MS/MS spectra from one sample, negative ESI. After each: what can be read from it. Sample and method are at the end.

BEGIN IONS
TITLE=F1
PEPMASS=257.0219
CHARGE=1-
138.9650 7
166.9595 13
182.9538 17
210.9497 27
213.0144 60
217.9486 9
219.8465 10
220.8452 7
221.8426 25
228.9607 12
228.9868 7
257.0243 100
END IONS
Reads as nickel adduct ion (NiC6H16N2O3Cl-). Eluted at 1112 s.

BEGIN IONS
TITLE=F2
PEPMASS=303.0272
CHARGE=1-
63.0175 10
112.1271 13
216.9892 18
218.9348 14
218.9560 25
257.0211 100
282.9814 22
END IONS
Reads as inorganic or metal-containing ion. A better scan would help confirm this. Eluted at 1117 s.

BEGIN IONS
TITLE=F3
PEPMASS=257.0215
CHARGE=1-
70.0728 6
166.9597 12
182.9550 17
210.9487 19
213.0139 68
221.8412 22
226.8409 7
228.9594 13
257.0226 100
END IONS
Reads as nickel adduct ion (NiC6H16N2O3Cl-). Eluted at 1123 s.

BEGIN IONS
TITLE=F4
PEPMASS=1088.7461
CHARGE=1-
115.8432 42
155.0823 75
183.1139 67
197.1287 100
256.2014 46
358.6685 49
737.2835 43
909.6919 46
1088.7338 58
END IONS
Best ion formula, uncertain: C55H98N11O11-. A better scan would help confirm this. Eluted at 1126 s.
Annotated peaks: 256.2014 = C9H22N9-; 197.1287 = C8H15N5O-•; 183.1139 = C9H15N2O2-; 155.0823 = C7H11N2O2-
Candidates for C55H99N11O11 [M-H]-, with the chance of each: CCC1NC(=O)CN(C)C(=O)C(C(C)C)N(C)C(=O)C(CC(C)C)N(C)C(=O)C(CC(C)C)N(C)C(=O)C(C)NC(=O)C(C)NC(=O)C(CC(C)C)N(C)C(=O)C(C(C)C)NC(=O)C(CC(C)C)N(C)C(=O)CN(C)C1=O (0.10); none of these (0.90)

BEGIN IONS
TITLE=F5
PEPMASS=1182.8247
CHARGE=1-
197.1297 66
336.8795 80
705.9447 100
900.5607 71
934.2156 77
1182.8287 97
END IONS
Best ion formula, uncertain: C62H108N11O11-. This ion alone may not settle the call. Much of the strong signal is not assigned to this ion. Eluted at 1144 s.

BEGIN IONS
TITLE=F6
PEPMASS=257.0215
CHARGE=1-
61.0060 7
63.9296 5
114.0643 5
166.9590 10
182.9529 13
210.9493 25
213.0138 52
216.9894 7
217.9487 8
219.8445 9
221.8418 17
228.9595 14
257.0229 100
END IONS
Reads as nickel adduct ion (NiC6H16N2O3Cl-). Eluted at 1146 s.

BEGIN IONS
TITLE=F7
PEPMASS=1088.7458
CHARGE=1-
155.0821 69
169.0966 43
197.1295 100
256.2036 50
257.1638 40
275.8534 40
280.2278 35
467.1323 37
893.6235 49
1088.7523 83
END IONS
Best ion formula, uncertain: C55H98N11O11-. Eluted at 1148 s.
Annotated peaks: 1088.7523 = C55H98N11O11- precursor; 280.2278 = C15H28N4O-•; 256.2036 = C13H26N3O2-; 197.1295 = C10H17N2O2-; 155.0821 = C5H9N5O-•
Candidates for C55H99N11O11 [M-H]-, with the chance of each: CCC1NC(=O)CN(C)C(=O)C(C(C)C)N(C)C(=O)C(CC(C)C)N(C)C(=O)C(CC(C)C)N(C)C(=O)C(C)NC(=O)C(C)NC(=O)C(CC(C)C)N(C)C(=O)C(C(C)C)NC(=O)C(CC(C)C)N(C)C(=O)CN(C)C1=O (0.43); none of these (0.57)

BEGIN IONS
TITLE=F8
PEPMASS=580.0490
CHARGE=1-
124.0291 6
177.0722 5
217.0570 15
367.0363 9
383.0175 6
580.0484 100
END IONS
Reads as inorganic or metal-containing ion. A better scan would help confirm this. Eluted at 1148 s.

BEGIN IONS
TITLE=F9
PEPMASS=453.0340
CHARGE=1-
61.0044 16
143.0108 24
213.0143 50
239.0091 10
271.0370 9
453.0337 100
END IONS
Ranked ion formulas (unconfirmed): C17H14N2O11P- 0.10. Eluted at 1149 s.

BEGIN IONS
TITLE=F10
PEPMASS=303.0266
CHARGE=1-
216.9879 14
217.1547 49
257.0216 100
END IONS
Reads as inorganic or metal-containing ion. A better scan would help confirm this. Eluted at 1152 s.

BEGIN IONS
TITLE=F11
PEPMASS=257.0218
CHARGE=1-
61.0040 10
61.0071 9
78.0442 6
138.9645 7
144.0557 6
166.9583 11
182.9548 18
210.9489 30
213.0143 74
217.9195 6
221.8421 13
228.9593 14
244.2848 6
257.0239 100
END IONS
Reads as nickel adduct ion (NiC6H16N2O3Cl-). Eluted at 1157 s.

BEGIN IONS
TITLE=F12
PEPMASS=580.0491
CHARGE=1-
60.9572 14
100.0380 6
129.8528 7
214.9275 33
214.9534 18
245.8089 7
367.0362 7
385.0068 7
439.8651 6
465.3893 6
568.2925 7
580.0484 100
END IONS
Reads as inorganic or metal-containing ion. Eluted at 1161 s.

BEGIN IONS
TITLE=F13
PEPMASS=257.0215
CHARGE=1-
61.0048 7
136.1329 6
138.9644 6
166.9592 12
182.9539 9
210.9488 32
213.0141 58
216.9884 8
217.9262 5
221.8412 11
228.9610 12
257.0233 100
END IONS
Reads as nickel adduct ion (NiC6H16N2O3Cl-). Eluted at 1168 s.

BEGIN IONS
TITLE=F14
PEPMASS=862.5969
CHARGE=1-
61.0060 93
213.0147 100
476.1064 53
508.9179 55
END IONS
Best ion formula, uncertain: C49H85NO9P-. The spectrum may be mixed. Eluted at 1168 s.

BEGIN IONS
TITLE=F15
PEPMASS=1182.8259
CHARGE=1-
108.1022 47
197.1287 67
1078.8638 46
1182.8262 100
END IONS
Best ion formula, uncertain: C62H108N11O11-. This ion alone may not settle the call. Eluted at 1176 s.

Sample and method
Organism or sample type: Mus musculus
MS platform: Thermo Q Exactive HF-X Orbitrap
Sample: strain: C57BL/6J; method: reversed phase C18 lipidomics, positive/negative switching; genotype: wild type; extract: water/methanol/MTBE liquid-liquid partition; material: liver; chromatography: Reversed phase; Acquity BEH C18 (100 x 2.1mm, 1.7um)
Dataset: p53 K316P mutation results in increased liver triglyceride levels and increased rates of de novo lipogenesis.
